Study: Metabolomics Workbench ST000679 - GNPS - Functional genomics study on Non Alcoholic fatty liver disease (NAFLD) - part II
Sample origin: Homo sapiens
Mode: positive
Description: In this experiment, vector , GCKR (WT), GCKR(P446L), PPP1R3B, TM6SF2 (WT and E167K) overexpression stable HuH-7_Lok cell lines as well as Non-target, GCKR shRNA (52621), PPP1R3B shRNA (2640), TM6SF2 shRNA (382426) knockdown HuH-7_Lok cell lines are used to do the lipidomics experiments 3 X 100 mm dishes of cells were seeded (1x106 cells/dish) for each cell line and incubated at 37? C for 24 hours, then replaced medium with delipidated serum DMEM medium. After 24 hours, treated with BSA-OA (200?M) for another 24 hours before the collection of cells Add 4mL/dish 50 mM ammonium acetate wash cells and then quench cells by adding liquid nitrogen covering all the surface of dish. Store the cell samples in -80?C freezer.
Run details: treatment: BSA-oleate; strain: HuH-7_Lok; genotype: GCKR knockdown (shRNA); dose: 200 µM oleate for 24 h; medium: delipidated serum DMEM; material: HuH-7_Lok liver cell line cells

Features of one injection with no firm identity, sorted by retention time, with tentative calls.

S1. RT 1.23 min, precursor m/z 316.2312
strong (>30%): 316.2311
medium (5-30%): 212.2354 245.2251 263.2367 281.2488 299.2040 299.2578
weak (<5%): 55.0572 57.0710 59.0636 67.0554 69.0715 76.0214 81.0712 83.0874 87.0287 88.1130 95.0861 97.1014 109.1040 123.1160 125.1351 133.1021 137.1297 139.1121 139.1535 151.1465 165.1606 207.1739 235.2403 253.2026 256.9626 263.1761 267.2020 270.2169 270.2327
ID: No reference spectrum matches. Formula: undetermined. Losses from the precursor: NH3 to 299.2040. Low-mass fragments fit 139.1121 C9H15O+, 97.1014 C7H13+, 95.0861 C7H11+.

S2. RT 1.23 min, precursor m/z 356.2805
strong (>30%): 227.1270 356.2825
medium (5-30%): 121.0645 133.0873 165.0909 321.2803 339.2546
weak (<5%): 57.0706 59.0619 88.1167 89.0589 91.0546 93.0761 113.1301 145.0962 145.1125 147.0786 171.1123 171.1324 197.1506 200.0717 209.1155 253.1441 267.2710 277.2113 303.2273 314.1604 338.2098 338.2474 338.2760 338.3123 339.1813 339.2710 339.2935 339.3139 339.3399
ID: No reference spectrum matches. Formula candidates: C20H38NO4+ (47% of fragment height). If C20H38NO4+: main product ions: 339.2546 C20H35O4+, 227.1270 C12H19O4+, 165.0909 C10H13O2+, 121.0645 C8H9O+. Losses from the precursor: NH3 to 339.2546.

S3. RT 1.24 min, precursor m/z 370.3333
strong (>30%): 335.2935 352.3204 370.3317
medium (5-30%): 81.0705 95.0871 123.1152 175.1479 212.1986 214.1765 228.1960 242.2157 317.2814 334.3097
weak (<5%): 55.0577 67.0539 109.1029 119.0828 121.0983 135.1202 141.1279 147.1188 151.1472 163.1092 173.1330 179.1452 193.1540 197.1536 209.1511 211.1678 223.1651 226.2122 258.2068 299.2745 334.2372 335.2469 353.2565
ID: C22H44NO3+; most likely C22H43NO3 as [M+H]+. No structure assigned. Estimated probability 0.79.
Fragment ions: 67.0539 = C5H7+; 81.0705 = C6H9+; 141.1279 = C9H17O+; 175.1479 = C13H19+; 228.1960 = C13H26NO2+; 299.2745 = C22H35+ (H9NO3 lost); 334.3097 = C22H40NO+ (2 H2O lost); 335.2935 = C22H39O2+ (H2O + NH3 lost); 352.3204 = C22H42NO2+ (H2O lost); 370.3317 = C22H44NO3+ precursor

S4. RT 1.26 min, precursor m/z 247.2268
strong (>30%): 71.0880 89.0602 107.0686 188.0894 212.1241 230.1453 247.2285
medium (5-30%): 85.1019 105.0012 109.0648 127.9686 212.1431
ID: Ion formula probably C14H31O3+. A better scan would help confirm this.

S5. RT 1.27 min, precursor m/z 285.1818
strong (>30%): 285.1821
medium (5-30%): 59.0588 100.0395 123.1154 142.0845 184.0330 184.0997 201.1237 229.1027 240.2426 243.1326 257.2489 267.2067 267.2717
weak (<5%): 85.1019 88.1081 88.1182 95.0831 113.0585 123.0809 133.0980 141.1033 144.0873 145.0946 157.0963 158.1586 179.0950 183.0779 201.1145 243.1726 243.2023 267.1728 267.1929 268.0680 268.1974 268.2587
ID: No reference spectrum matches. Formula: undetermined. Low-mass fragments fit 123.0809 C8H11O+, 100.0395 C4H6NO2+.

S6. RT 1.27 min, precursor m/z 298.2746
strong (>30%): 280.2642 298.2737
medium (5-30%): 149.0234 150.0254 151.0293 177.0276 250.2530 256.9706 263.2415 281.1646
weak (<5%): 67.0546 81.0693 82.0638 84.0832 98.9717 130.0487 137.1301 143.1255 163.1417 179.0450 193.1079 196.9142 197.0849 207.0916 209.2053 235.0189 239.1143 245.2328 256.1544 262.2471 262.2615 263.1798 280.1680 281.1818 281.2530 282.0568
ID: C18H36NO2+; most likely C18H35NO2 as [M+H]+. No structure assigned. Estimated probability 0.93.
Fragment ions: 250.2530 = C17H32N+ (CH4O2 lost); 280.2642 = C18H34NO+ (H2O lost); 298.2737 = C18H36NO2+ precursor

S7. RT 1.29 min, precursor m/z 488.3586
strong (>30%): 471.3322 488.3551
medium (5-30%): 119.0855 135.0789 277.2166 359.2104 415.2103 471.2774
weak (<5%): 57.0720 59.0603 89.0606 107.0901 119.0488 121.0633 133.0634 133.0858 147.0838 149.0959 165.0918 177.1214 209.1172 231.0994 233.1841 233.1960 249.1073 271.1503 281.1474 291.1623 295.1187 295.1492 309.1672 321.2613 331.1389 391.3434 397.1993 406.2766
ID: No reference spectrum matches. Formula: undetermined. Losses from the precursor: NH3 to 471.3322. Low-mass fragments fit 165.0918 C10H13O2+, 119.0855 C9H11+.

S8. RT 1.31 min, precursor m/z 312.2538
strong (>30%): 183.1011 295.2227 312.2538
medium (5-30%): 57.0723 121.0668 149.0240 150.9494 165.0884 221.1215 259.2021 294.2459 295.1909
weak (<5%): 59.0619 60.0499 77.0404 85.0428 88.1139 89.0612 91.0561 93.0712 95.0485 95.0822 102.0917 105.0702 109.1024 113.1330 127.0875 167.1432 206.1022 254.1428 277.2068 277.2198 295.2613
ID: [M+NH4]+ of C18H30O3; best candidate, uncertain: NP-40, CC(C)(C)CC(C)(C)c1ccc(OCCOCCO)cc1. Estimated probability 0.58.
Fragment ions: 167.1432 = C11H19O+; 183.1011 = C10H15O3+; 312.2538 = C18H34NO3+ precursor
Possible structures for C18H30O3 [M+NH4]+ (probability): NP-40, CC(C)(C)CC(C)(C)c1ccc(OCCOCCO)cc1 58%; 2-[2-(4-octylphenoxy)ethoxy]ethanol, CCCCCCCCc1ccc(OCCOCCO)cc1 3%; none of these 39%

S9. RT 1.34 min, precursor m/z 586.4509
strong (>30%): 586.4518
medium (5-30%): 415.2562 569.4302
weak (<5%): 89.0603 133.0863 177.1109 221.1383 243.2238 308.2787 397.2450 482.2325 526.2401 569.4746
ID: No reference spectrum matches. Formula: undetermined. Low-mass fragments fit 133.0863 C6H13O3+, 89.0603 C4H9O2+.

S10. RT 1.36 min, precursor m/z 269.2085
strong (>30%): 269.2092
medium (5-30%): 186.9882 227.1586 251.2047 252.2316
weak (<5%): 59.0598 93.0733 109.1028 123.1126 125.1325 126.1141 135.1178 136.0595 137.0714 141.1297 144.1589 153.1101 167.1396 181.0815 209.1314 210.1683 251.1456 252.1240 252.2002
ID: Ion formula probably C14H30NaO3+. This ion alone may not settle the call.

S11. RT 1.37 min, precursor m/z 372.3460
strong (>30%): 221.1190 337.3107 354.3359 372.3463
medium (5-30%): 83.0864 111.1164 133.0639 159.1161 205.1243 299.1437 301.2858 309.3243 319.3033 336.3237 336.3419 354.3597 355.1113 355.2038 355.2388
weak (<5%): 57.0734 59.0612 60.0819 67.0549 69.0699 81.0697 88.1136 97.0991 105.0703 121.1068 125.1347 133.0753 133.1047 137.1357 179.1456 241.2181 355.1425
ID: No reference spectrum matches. Formula: undetermined. Losses from the precursor: H2O to 354.3359, 2 H2O to 336.3237. Low-mass fragments fit 133.0753 C8H9N2+, 111.1164 C8H15+, 105.0703 C8H9+, 83.0864 C6H11+, 69.0699 C5H9+, 67.0549 C5H7+, 59.0612 C2H7N2+.

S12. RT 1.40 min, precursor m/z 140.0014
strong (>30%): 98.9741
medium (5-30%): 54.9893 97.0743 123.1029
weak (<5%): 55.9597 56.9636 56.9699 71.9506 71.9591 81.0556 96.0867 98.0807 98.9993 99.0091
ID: Likely inorganic or metal-containing ion. Estimated probability 0.80.

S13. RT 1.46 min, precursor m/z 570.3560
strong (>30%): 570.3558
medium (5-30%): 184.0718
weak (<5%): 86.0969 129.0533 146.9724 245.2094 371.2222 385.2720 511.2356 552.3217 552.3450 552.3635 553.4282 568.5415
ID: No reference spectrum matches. Formula candidates: C32H48N3O6+ (74% of fragment height).

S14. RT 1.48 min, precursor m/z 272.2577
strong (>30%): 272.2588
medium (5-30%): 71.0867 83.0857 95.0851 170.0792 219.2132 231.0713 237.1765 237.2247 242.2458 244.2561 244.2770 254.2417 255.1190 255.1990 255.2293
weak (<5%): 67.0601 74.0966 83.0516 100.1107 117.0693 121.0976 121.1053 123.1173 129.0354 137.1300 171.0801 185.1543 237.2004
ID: Ion formula probably C16H34NO2+.

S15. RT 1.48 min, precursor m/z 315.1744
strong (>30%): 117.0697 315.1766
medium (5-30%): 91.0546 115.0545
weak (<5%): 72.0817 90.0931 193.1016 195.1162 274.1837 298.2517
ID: Ion formula probably C23H23O+. Estimated probability 0.78.
Fragment ions: 91.0546 = C7H7+; 115.0545 = C9H7+; 117.0697 = C9H9+; 195.1162 = C15H15+; 315.1766 = C23H23O+ precursor

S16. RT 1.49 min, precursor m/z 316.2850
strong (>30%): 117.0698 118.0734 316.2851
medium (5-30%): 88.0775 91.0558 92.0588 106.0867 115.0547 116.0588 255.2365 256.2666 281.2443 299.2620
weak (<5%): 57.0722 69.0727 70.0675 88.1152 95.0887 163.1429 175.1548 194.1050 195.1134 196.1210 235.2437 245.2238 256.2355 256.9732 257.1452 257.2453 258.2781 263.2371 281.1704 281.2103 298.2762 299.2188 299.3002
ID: The ion is C18H38NO3+. A better scan would help confirm this.
